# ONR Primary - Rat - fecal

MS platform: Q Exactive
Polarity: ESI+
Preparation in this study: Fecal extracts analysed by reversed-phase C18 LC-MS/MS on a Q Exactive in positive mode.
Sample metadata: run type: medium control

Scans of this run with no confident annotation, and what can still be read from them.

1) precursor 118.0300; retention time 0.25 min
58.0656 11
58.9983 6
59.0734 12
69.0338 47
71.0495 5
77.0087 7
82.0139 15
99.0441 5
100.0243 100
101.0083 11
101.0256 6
Unassigned.

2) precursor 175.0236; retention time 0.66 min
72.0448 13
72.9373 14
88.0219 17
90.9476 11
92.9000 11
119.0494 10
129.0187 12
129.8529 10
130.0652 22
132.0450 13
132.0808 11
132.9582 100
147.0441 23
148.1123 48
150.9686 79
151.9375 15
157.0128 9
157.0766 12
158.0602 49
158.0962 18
Ion formula probably C6H7O6+.

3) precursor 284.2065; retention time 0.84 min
89.0599 100 C4H9O2+
133.0859 23 C6H13O3+
214.0968 40
239.1487 80 C10H23O6+ (loss of C2H7N)
257.9372 19
Ion formula probably C12H30NO6+.
Candidates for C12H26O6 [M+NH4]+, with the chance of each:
0.11 1,2,3,4,5,6-hexamethoxyhexane, COCC(OC)C(OC)C(OC)C(COC)OC
0.89 not listed
